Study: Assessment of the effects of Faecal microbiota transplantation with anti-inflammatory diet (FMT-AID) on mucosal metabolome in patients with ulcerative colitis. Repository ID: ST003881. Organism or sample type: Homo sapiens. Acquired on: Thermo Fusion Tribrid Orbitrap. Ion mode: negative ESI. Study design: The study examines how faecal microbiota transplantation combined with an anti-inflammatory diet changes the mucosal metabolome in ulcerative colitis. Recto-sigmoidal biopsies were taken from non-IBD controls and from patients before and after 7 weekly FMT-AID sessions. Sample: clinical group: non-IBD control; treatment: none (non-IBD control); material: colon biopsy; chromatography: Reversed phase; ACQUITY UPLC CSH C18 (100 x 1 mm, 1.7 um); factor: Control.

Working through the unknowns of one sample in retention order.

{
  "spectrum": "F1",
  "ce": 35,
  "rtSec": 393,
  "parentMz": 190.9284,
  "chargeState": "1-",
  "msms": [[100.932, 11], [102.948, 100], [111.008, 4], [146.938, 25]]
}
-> Reads as inorganic or metal-containing ion. (p = 0.80)

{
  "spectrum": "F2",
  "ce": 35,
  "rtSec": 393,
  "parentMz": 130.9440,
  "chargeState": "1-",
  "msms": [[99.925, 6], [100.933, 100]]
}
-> Reads as inorganic or metal-containing ion. (p = 0.80)

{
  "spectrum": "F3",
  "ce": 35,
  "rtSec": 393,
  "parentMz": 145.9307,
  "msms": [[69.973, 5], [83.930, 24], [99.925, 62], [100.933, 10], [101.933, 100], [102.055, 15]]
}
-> Reads as inorganic or metal-containing ion. (p = 0.80)

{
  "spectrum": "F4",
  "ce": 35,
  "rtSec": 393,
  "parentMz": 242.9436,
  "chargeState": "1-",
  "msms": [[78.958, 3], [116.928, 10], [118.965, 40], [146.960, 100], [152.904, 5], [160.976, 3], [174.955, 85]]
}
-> Reads as inorganic or metal-containing ion. This scan alone may not settle the call. (p = 0.78)

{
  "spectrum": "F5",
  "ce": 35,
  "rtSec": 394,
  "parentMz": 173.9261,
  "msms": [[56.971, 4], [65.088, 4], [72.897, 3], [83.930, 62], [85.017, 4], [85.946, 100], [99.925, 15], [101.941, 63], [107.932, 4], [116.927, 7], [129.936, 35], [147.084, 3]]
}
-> Reads as inorganic or metal-containing ion. (p = 0.80)

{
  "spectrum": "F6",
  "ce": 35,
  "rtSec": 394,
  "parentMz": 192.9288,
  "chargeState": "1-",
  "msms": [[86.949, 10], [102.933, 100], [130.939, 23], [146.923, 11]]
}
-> Reads as inorganic or metal-containing ion. (p = 0.80)

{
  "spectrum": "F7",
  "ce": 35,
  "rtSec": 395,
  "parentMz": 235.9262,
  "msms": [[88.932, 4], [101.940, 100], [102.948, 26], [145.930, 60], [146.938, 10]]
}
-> Reads as inorganic or metal-containing ion. (p = 0.80)

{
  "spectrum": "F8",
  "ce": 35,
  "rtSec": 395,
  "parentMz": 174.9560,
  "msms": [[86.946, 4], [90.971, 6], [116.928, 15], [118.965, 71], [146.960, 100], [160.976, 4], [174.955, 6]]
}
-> Probably not a sample metabolite as such: calcium adduct ion, CaC3H3O6-. (p = 0.89)

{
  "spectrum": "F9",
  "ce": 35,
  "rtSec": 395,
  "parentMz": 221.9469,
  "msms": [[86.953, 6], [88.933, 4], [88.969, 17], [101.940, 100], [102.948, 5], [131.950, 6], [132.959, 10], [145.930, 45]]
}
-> Reads as inorganic or metal-containing ion. (p = 0.80)

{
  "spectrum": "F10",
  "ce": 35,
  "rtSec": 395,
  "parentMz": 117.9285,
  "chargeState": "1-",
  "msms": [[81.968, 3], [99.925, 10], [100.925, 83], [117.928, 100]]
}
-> Reads as inorganic or metal-containing ion. This scan alone may not settle the call. (p = 0.78)

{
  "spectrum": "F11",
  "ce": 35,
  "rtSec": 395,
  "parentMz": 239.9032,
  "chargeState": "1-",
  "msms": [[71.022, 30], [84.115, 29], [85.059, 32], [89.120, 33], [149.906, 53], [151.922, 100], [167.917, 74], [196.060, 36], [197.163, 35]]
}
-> Reads as inorganic or metal-containing ion. (p = 0.80)

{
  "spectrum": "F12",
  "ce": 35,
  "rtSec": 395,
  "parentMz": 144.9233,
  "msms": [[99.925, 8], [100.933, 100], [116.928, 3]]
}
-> Reads as inorganic or metal-containing ion. (p = 0.80)

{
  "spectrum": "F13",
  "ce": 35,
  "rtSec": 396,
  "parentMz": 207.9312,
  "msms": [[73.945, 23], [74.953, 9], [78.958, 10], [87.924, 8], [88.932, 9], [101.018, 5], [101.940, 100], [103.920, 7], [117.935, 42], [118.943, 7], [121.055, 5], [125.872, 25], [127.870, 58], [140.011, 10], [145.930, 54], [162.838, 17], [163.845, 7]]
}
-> Reads as inorganic or metal-containing ion. (p = 0.80)

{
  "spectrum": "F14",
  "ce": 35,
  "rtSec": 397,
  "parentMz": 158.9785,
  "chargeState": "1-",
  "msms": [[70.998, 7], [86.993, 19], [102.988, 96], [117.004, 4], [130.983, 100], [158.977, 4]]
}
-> Probably not a sample metabolite as such: magnesium adduct ion, MgC3H3O6-. (p = 0.86)

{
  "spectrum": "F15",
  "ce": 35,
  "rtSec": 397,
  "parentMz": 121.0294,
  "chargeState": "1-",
  "msms": [[50.905, 2], [52.943, 3], [92.026, 19, "C6H4O-•"], [93.034, 2, "C6H5O- loss of CO"], [121.029, 100, "C7H5O2- precursor"]]
}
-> [M-H]- of C7H6O2; a weak lead is 4-hydroxybenzaldehyde, O=Cc1ccc(O)cc1 or something close to it. Likely class: Organooxygen compounds. (p = 0.52).
Ranked candidates for C7H6O2 [M-H]-: 48% 4-hydroxybenzaldehyde, O=Cc1ccc(O)cc1; 16% 3-Hydroxybenzaldehyde, O=Cc1cccc(O)c1; 11% 2-Hydroxybenzaldehyde, O=Cc1ccccc1O; 25% other

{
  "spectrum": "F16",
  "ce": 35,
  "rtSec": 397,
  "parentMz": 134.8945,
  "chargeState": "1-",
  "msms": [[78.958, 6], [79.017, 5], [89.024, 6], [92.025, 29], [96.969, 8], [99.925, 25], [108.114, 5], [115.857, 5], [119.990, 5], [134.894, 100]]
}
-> Reads as inorganic or metal-containing ion. This scan alone may not settle the call. (p = 0.78) The spectrum may be mixed.

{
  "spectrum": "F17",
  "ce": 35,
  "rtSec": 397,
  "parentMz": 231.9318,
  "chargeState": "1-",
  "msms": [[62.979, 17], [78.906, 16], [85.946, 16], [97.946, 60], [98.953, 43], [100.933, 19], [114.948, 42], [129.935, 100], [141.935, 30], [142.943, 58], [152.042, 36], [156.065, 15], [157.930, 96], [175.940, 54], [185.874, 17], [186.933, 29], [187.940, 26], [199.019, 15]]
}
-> Reads as inorganic or metal-containing ion. (p = 0.80)

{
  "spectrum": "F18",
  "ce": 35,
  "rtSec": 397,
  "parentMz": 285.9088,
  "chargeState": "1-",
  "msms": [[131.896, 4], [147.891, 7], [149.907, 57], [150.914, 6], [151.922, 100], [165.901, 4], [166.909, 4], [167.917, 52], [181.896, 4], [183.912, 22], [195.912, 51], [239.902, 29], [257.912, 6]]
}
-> Reads as inorganic or metal-containing ion. (p = 0.80)

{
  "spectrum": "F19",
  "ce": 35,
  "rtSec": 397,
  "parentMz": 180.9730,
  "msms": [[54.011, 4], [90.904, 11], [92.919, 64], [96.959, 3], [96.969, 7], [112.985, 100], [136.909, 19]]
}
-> Reads as inorganic or metal-containing ion. (p = 0.80)
